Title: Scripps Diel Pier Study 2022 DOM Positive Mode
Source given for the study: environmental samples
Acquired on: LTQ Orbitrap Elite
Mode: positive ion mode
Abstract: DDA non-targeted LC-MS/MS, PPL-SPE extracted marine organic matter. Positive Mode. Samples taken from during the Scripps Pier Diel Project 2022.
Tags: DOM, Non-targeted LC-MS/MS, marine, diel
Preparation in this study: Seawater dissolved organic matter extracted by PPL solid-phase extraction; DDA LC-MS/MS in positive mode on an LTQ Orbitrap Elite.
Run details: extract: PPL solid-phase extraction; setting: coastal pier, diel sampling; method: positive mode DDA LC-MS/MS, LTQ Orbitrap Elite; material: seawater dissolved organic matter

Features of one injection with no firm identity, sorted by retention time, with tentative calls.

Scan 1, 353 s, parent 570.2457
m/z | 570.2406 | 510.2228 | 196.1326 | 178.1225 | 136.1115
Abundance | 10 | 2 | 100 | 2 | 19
Low-mass fragments fit 136.1115 C9H14N+. Candidate ion formulas, none certain: C27H41NO10P+ (100% of fragment height); C32H37NNaO7+ (100% of fragment height). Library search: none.

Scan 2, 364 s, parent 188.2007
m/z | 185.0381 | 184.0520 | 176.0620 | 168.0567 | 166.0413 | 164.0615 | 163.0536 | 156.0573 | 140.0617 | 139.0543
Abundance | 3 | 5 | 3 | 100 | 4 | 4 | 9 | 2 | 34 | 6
The ion is C11H26NO+. A better scan would help confirm this.

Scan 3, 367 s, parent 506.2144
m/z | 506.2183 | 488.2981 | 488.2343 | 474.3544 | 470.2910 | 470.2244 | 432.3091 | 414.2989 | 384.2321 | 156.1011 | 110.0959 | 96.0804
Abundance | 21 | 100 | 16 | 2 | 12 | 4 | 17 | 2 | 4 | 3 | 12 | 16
Low-mass fragments fit 110.0959 C7H12N+, 96.0804 C6H10N+. No formula scored well. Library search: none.

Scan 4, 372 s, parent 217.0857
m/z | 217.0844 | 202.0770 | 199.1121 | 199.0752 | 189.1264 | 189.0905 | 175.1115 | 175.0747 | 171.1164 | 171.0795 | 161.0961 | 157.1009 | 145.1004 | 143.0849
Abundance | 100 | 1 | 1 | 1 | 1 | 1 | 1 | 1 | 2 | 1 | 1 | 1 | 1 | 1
assignment | C13H13O3+ precursor | - | - | C13H11O2+ loss of H2O | - | C12H13O2+ loss of CO | - | C11H11O2+ loss of C2H2O | - | C12H11O+ loss of CH2O2 | C11H13O+ loss of C2O2 | - | C11H13+ loss of C2O3 | C11H11+ loss of C2H2O3
Best ion formula, uncertain: C13H13O3+. Confidence 0.81.

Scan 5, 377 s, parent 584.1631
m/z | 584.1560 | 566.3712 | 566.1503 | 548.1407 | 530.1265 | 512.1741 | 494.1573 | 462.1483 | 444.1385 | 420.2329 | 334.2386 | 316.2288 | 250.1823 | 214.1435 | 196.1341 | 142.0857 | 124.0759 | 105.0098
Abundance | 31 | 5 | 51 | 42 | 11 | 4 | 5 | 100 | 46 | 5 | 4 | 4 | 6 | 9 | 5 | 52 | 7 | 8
Losses from the precursor: H2O to 566.1503, 2 H2O to 548.1407. Low-mass fragments fit 142.0857 C7H12NO2+. No formula scored well. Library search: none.

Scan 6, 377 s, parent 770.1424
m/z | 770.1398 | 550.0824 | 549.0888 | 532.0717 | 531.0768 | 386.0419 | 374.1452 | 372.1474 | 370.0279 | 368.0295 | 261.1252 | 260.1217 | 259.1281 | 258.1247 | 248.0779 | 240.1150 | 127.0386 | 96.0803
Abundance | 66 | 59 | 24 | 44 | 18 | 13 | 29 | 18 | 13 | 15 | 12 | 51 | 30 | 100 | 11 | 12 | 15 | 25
Low-mass fragments fit 127.0386 C6H7O3+, 96.0803 C6H10N+. No formula scored well. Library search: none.

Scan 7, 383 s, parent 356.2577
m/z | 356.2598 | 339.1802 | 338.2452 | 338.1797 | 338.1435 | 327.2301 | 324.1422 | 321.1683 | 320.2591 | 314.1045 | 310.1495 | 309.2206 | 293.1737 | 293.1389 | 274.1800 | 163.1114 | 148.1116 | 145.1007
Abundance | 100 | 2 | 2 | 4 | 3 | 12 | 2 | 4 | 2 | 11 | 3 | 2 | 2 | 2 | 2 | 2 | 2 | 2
Losses from the precursor: H2O to 338.2452. Low-mass fragments fit 163.1114 C11H15O+, 148.1116 C10H14N+, 145.1007 C11H13+. No formula scored well. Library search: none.

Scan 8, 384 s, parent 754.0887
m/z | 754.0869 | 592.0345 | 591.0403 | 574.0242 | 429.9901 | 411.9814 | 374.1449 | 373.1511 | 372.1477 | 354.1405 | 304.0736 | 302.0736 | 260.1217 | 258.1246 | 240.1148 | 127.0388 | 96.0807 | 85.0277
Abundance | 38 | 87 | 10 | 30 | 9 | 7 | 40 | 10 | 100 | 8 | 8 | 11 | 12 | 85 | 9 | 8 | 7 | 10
Losses from the precursor: C6H10O5 to 592.0345, C6H12O6 to 574.0242. Low-mass fragments fit 127.0388 C6H7O3+, 96.0807 C6H10N+, 85.0277 C4H5O2+. No formula scored well. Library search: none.

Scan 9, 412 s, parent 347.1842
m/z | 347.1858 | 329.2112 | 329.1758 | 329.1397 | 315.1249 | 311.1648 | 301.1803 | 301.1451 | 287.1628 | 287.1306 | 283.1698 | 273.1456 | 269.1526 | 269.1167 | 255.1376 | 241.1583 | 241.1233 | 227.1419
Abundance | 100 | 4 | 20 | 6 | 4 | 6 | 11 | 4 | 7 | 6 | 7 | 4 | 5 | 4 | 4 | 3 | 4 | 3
The ion is C20H27O5+. A better scan would help confirm this.

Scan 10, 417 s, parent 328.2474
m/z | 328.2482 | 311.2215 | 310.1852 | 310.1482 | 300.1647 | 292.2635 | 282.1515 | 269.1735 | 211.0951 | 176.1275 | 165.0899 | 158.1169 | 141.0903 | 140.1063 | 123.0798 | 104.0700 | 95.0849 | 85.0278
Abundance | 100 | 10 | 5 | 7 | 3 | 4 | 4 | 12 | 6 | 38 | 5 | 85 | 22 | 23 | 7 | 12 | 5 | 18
assignment | C18H34NO4+ precursor | C18H31O4+ loss of NH3 | - | - | - | - | - | C15H25O4+ loss of C3H9N | - | C8H18NO3+ | C10H13O2+ | C8H16NO2+ | C8H13O2+ | C8H14NO+ | C8H11O+ | C4H10NO2+ | C7H11+ | C4H5O2+
Tentatively CC(C)CC1NC(=O)CCCCCCCC(C)OC(=O)CC1O or a related isomer (C18H33NO4, [M+H]+). Confidence 0.57.

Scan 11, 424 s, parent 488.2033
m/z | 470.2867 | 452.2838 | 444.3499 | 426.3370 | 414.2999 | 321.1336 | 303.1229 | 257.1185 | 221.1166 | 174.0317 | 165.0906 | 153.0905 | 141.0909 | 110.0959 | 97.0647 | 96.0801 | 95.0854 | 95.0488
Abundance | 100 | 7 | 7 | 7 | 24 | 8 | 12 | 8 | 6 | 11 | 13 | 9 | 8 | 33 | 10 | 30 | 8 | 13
Low-mass fragments fit 165.0906 C10H13O2+, 153.0905 C9H13O2+, 141.0909 C8H13O2+, 110.0959 C7H12N+, 97.0647 C6H9O+, 96.0801 C6H10N+, 95.0854 C7H11+, 95.0488 C6H7O+. No formula scored well. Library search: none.

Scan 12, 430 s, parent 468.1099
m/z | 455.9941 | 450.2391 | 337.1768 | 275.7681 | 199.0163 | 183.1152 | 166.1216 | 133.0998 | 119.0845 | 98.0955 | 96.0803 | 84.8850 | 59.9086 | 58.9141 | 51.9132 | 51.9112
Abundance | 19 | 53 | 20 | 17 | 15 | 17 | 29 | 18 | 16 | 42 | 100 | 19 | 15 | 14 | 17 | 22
Low-mass fragments fit 166.1216 C10H16NO+, 98.0955 C6H12N+, 96.0803 C6H10N+. No formula scored well. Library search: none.

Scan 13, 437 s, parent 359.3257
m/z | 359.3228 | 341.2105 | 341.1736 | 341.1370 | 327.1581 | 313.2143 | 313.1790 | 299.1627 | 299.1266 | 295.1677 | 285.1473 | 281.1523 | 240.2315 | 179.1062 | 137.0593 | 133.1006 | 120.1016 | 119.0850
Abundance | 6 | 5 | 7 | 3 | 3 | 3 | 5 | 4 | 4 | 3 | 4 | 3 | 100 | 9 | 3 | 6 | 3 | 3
Low-mass fragments fit 133.1006 C10H13+. Candidate ion formulas, none certain: C20H43N2O3+ (44% of fragment height). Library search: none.

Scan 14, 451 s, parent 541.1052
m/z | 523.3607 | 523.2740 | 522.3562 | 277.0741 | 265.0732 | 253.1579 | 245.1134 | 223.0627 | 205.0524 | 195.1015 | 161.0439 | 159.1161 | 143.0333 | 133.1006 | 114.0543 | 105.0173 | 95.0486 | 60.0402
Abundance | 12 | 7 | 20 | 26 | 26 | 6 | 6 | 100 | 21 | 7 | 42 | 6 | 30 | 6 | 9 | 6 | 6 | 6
Low-mass fragments fit 161.0439 C6H9O5+, 159.1161 C12H15+, 143.0333 C6H7O4+, 133.1006 C10H13+, 114.0543 C5H8NO2+, 105.0173 C3H5O4+, 95.0486 C6H7O+. No formula scored well. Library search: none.

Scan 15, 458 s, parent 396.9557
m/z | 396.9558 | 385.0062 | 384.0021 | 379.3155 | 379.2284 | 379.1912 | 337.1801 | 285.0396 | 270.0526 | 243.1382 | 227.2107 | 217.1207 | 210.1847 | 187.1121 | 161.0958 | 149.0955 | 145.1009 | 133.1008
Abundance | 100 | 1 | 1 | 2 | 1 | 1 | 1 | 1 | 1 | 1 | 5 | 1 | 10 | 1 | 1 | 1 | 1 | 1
Low-mass fragments fit 149.0955 C10H13O+, 145.1009 C11H13+, 133.1008 C10H13+. No formula scored well. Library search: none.

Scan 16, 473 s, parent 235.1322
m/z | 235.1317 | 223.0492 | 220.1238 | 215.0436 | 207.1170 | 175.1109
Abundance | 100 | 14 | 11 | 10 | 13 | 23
Best ion formula, uncertain: C14H19O3+.

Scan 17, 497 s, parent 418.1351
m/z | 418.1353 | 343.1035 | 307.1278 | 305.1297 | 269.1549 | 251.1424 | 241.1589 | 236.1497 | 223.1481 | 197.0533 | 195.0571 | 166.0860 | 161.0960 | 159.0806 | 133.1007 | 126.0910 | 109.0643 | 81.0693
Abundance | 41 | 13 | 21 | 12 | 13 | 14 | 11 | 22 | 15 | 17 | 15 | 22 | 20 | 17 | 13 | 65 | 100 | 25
Losses from the precursor: C2H5NO2 to 343.1035. Low-mass fragments fit 166.0860 C9H12NO2+, 133.1007 C10H13+, 126.0910 C7H12NO+, 109.0643 C7H9O+, 81.0693 C6H9+. No formula scored well. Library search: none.

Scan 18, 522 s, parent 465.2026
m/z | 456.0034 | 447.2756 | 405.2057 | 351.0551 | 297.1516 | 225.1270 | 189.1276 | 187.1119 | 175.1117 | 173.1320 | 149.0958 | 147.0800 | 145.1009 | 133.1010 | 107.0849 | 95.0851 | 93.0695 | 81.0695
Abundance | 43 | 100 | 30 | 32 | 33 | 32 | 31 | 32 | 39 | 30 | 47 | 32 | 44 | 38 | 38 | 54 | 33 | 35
Low-mass fragments fit 173.1320 C13H17+, 149.0958 C10H13O+, 145.1009 C11H13+, 133.1010 C10H13+, 107.0849 C8H11+, 95.0851 C7H11+, 93.0695 C7H9+, 81.0695 C6H9+. No formula scored well. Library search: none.

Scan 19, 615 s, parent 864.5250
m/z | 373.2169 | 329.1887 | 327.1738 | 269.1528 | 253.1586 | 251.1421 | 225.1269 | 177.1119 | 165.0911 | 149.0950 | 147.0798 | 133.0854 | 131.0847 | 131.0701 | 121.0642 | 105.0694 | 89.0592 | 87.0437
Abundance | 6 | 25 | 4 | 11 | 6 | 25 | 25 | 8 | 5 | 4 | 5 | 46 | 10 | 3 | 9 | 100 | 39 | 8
Low-mass fragments fit 133.0854 C6H13O3+, 131.0847 C10H11+, 121.0642 C8H9O+, 105.0694 C8H9+, 89.0592 C4H9O2+, 87.0437 C4H7O2+. No formula scored well. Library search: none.

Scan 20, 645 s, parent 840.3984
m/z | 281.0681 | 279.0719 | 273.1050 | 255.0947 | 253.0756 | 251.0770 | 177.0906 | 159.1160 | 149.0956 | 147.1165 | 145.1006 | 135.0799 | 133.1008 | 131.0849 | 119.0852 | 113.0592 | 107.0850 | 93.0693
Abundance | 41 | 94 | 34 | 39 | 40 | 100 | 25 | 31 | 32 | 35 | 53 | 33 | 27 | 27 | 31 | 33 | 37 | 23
Low-mass fragments fit 159.1160 C12H15+, 149.0956 C10H13O+, 147.1165 C11H15+, 145.1006 C11H13+, 135.0799 C9H11O+, 133.1008 C10H13+, 131.0849 C10H11+, 119.0852 C9H11+, 113.0592 C6H9O2+, 107.0850 C8H11+, 93.0693 C7H9+. No formula scored well. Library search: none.

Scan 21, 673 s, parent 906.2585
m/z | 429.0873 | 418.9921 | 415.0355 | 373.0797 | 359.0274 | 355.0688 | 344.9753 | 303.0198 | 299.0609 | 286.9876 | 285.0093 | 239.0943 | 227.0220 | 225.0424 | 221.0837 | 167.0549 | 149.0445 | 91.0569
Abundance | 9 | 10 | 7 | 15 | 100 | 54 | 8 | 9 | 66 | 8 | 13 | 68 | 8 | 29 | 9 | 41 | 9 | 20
Likely siloxane background ion. Confidence 0.95.

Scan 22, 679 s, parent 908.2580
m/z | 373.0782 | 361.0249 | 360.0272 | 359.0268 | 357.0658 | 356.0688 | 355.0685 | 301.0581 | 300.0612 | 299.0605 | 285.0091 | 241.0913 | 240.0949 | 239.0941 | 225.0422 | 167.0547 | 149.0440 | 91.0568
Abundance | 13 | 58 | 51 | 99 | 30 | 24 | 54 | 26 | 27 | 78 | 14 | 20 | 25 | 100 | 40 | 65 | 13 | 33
Likely siloxane background ion. Confidence 0.95.

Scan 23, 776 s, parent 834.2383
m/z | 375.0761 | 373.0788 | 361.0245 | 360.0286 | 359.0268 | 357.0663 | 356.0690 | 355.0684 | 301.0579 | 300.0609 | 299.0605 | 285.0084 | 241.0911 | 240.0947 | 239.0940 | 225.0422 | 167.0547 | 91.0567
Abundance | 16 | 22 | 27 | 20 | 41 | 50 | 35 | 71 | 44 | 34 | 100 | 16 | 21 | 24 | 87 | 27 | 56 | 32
No formula scored well. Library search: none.

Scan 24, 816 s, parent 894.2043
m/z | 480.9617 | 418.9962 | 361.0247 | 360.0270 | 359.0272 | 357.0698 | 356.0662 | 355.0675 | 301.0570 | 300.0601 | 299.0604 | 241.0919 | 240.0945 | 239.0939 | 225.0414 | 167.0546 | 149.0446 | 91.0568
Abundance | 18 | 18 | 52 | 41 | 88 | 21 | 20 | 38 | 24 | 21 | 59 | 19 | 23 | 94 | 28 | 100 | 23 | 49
Likely siloxane background ion. Confidence 0.95.

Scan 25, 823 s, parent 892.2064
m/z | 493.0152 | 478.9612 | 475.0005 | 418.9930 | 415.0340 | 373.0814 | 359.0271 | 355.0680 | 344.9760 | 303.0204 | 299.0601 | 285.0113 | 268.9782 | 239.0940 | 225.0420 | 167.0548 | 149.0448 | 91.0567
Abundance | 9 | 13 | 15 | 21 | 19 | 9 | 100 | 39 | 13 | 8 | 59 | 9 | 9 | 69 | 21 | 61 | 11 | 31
Likely siloxane background ion. Confidence 0.95.
